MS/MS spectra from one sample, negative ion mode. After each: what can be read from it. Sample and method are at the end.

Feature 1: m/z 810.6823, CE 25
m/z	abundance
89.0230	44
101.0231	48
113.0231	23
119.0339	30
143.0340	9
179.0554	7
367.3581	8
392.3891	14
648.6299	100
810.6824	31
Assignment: [M-H]- of HexCer 42:1;O2, C48H93NO8. It comes off at 13.1 min.

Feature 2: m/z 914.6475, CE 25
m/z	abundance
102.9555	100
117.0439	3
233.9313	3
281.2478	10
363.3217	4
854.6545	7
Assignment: Best ion formula, uncertain: C49H94ClNNaO10-. Another ion of the same compound would help confirm this. It comes off at 13.1 min.

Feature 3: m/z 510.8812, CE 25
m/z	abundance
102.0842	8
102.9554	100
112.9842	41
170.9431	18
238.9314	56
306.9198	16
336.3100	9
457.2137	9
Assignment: Reads as inorganic or metal-containing ion. (p = 0.80). It comes off at 13.1 min.

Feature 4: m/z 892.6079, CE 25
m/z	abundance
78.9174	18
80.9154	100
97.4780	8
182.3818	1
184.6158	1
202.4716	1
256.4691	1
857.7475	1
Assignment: Best ion formula, uncertain: C50H87NO10P-. Much of the strong signal is not assigned to this ion. It comes off at 13.0 min.

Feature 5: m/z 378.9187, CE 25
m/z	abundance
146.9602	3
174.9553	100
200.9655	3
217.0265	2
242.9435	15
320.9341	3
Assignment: Reads as inorganic or metal-containing ion. (p = 0.80). It comes off at 13.1 min.

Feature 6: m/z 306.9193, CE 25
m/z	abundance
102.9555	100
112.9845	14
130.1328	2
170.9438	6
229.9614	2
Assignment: Likely salt cluster ion: C4H4O8ClNa4-. A better scan would help confirm this. (p = 0.95). It comes off at 13.1 min.

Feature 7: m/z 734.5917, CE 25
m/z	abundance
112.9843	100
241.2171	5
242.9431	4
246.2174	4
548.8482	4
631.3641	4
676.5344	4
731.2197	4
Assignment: The ion is C42H81NNaO7-. Another ion of the same compound would help confirm this. It comes off at 13.0 min.

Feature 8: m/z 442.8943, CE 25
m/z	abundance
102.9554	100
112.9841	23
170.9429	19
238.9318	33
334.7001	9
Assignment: Reads as inorganic or metal-containing ion. (p = 0.80). It comes off at 13.1 min.

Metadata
Organism: Homo sapiens
MS platform: Thermo Q Exactive Orbitrap
This injection: a blank or control run
Sample: genotype: control shRNA (shNC); extract: methanol-chloroform lipid extraction; method: negative ion mode; material: renal cancer cells; strain: RCC4; medium: DMEM with 10% fetal bovine serum
Study: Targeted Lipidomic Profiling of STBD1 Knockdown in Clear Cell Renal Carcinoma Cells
